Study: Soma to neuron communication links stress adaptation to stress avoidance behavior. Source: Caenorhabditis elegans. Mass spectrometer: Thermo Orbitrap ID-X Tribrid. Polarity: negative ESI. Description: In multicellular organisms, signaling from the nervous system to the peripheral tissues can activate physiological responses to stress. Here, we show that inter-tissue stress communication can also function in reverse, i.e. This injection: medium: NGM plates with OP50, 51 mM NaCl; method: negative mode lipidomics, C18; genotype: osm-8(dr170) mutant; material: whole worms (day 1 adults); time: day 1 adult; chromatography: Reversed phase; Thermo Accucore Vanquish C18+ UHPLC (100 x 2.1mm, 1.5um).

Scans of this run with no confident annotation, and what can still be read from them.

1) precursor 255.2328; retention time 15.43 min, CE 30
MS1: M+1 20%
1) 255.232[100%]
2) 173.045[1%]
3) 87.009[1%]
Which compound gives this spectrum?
Ion formula C16H31O2-; adduct and structure open. May be an in-source fragment.

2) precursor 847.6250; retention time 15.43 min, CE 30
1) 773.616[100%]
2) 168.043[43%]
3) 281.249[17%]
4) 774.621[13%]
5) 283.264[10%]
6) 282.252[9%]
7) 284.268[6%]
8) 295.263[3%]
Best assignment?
Ion formula probably C46H89NO10P-. The selected precursor is its M+1 isotope peak. The spectrum may be mixed.

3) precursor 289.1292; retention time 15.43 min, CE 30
1) 59.014[100%] C2H3O2-
2) 289.131[15%] C13H21O7- (precursor)
3) 99.046[9%] C5H7O2- (C8H14O5 lost)
4) 116.048[7%]
5) 229.072[7%] C10H13O6- (C3H8O lost)
6) 87.046[7%] C4H7O2-
7) 78.986[6%]
8) 149.953[6%]
Which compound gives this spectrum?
Ion formula probably C13H21O7-. (p = 0.65) The spectrum may be mixed.

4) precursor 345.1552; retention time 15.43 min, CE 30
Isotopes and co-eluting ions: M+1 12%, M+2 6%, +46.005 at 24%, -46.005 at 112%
1) 59.014[100%] C2H3O2-
2) 345.156[57%] C16H25O8- (precursor)
3) 87.009[45%] C3H3O3-
4) 54.923[17%]
5) 245.016[16%]
6) 278.834[15%]
Which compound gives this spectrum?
Ion formula probably C16H25O8-. (p = 0.85)

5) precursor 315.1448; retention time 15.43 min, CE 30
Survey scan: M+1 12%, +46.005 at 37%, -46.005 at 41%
1) 59.014[100%] C2H3O2-
2) 315.145[32%] C15H23O7- (precursor)
3) 87.009[23%] C3H3O3-
4) 59.902[17%]
5) 255.196[14%]
What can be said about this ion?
Ion formula probably C15H23O7-. (p = 0.57)

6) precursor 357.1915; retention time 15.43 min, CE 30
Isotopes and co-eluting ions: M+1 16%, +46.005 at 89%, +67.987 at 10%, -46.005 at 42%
1) 59.014[100%] C2H3O2-
2) 87.009[69%] C3H3O3-
3) 357.190[48%] C18H29O7- (precursor)
4) 58.054[33%]
5) 340.782[33%]
6) 143.072[32%] C7H11O3-
Best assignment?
Ion formula probably C18H29O7-. (p = 0.77)

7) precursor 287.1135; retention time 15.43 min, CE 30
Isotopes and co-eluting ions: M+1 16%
1) 59.014[100%] C2H3O2-
2) 227.973[17%]
3) 203.974[14%]
4) 287.115[8%] C13H19O7- (precursor)
5) 185.964[6%]
6) 228.983[5%]
7) 87.008[5%] C3H3O3-
8) 87.045[4%] C4H7O2-
9) 120.158[4%]
10) 75.040[4%]
What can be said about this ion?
Ion formula probably C13H19O7-. (p = 0.56)

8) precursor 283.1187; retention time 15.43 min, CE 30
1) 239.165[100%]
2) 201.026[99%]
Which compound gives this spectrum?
Ion formula C14H19O6-; adduct and structure open. A better scan would help confirm this. The spectrum may be mixed.

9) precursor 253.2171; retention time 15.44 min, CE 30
1) 253.218[100%] C16H29O2- (precursor)
2) 209.154[52%] C13H21O2- (C3H8 lost)
3) 115.903[10%]
Which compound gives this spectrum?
Ion C16H29O2-, likely [M-H]- of C16H30O2; structure open. A better scan would help confirm this. (p = 0.73) The spectrum may be mixed.

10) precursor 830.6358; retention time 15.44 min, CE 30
1) 281.248[100%] C18H33O2-
2) 311.297[27%]
3) 267.233[24%] C17H31O2-
4) 295.267[14%]
5) 756.591[13%]
6) 282.252[13%]
7) 309.281[13%] C20H37O2-
8) 534.975[11%]
9) 633.795[10%]
10) 562.365[10%]
11) 113.146[10%]
12) 224.814[10%]
13) 247.208[9%]
Which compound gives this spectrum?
Ion C46H88NO11-, likely [M+CH3COO]- of C44H85NO9; structure open. A better scan would help confirm this. (p = 0.91)

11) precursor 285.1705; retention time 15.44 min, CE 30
1) 59.014[100%] C2H3O2-
2) 285.173[39%] C15H25O5- (precursor)
3) 267.197[31%]
4) 87.009[22%] C3H3O3- (C12H22O2 lost)
5) 121.030[17%] C7H5O2- (C8H20O3 lost)
Identity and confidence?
Ion formula probably C15H25O5-. (p = 0.62) The spectrum may be mixed.

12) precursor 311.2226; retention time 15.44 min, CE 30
1) 311.223[100%] C18H31O4- (precursor)
2) 223.207[67%] C15H27O- (C3H4O3 lost)
3) 267.197[41%] C16H27O3- (C2H4O lost)
4) 59.014[38%] C2H3O2-
5) 261.097[35%]
6) 57.929[33%]
7) 148.029[31%]
8) 174.928[29%]
Best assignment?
Ion formula C18H31O4-; adduct and structure open. A better scan would help confirm this. (p = 0.94) The spectrum may be mixed.

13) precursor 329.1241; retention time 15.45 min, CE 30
1) 59.014[100%] C2H3O2-
2) 143.072[29%] C7H11O3- (C8H10O5 lost)
3) 87.009[26%] C3H3O3-
4) 65.061[19%]
5) 94.054[17%]
Identity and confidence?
Ion formula probably C15H21O8-. A better scan would help confirm this. (p = 0.83) The spectrum may be mixed.

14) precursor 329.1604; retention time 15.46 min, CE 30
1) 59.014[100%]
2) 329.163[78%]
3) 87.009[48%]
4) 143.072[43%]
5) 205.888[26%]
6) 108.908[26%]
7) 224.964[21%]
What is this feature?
Candidate ion formulas, none certain: C16H25O7- 0.78. Under C16H25O7-: fragment formulas: 143.072 C7H11O3-, 87.009 C3H3O3-, 59.014 C2H3O2-. The spectrum may be mixed.

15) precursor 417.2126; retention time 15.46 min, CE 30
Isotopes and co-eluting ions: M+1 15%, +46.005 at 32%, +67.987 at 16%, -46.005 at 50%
1) 59.014[100%] C2H3O2-
2) 87.009[11%] C3H3O3-
3) 348.254[11%]
4) 112.986[11%]
5) 335.890[10%]
6) 160.813[10%]
Best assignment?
Ion formula probably C20H33O9-. (p = 0.53)

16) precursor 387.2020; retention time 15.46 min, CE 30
1) 59.014[100%] C2H3O2-
2) 387.200[52%] C19H31O8- (precursor)
3) 143.071[24%] C7H11O3-
4) 99.045[21%] C5H7O2-
5) 87.009[21%] C3H3O3-
What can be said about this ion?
Ion formula probably C19H31O8-. (p = 0.57) The spectrum may be mixed.

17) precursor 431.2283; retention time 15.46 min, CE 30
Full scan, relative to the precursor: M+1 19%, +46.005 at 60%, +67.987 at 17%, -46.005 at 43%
1) 59.014[100%] C2H3O2-
2) 87.009[38%] C3H3O3-
3) 352.327[24%]
4) 411.271[21%]
Annotation?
Ion formula C21H35O9-; adduct and structure open. A better scan would help confirm this. (p = 0.94)

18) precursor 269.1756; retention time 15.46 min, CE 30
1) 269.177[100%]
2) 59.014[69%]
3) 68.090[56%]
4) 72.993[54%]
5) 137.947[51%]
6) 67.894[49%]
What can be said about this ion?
Ion formula probably C15H25O4-. The spectrum may be mixed.

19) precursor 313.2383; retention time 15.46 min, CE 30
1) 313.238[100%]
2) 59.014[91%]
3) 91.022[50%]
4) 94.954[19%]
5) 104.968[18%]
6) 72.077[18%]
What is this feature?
Ion formula probably C18H33O4-. The spectrum may be mixed.

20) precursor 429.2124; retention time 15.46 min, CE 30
1) 59.014[100%] C2H3O2-
2) 118.130[23%]
3) 87.009[22%] C3H3O3-
4) 179.802[20%]
Annotation?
Ion formula probably C21H33O9-. (p = 0.74) The spectrum may be mixed.

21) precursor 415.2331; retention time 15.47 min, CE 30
1) 59.014[100%] C2H3O2-
2) 87.009[27%] C3H3O3-
3) 266.781[21%]
4) 77.928[18%]
5) 77.982[18%]
6) 120.088[18%]
7) 61.972[17%]
Best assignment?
Ion formula probably C21H35O8-. (p = 0.71) The spectrum may be mixed.

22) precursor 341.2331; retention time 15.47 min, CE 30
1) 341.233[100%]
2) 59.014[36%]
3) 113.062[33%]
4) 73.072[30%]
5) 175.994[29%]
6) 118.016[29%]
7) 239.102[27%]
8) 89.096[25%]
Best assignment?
Ion formula probably C19H33O5-. A better scan would help confirm this. The spectrum may be mixed.

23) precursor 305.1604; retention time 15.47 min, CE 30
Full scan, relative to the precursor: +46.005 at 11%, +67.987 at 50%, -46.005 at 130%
1) 59.014[100%] C2H3O2-
2) 141.017[99%]
3) 99.045[31%] C5H7O2-
4) 114.119[31%]
What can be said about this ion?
Ion formula probably C14H25O7-. A better scan would help confirm this. (p = 0.83)

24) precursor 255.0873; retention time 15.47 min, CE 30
1) 87.008[100%] C3H3O3- (C9H12O3 lost)
2) 206.884[76%]
What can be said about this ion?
Ion formula C12H15O6-; adduct and structure open. A better scan would help confirm this. (p = 0.95) The spectrum may be mixed.

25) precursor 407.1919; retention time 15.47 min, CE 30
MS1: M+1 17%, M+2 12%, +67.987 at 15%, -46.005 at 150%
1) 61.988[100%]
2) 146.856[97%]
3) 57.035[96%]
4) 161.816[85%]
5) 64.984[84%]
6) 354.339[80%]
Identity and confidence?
Ion formula C18H31O10-; adduct and structure open. A better scan would help confirm this. Some main peaks are unassigned, so the spectrum may be mixed.

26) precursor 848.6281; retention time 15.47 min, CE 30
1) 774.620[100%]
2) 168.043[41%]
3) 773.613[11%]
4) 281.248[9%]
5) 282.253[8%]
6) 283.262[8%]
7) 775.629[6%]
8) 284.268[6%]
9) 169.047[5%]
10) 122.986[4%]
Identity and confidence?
Ion formula probably C46H89NO10P-. The selected precursor is its M+2 isotope peak. The spectrum may be mixed.

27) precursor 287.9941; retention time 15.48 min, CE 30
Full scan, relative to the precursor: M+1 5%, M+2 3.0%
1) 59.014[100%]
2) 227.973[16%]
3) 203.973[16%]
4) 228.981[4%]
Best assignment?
Losses from the precursor: C2H4O2 to 227.973. Candidate ion formulas, none certain: C8H8N3O5P2- 0.70; C6H11NO8PS- 0.19. The first would be C8H9N3O5P2 as [M-H]-. Under C8H8N3O5P2-: assigned ions: 227.973 C6H4N3O3P2-, 203.973 C4H4N3O3P2-, 59.014 C2H3O2-.

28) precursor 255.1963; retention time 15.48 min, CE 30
1) 255.197[100%] C15H27O3- (precursor)
2) 87.008[8%] C3H3O3- (C12H24 lost)
3) 173.044[7%]
Annotation?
Ion formula probably C15H27O3-. (p = 0.59) The spectrum may be mixed.

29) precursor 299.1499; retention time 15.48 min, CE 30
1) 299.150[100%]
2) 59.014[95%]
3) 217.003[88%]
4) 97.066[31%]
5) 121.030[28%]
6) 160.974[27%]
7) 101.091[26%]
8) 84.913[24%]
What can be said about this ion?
Ion formula probably C15H23O6-. A better scan would help confirm this. The spectrum may be mixed.
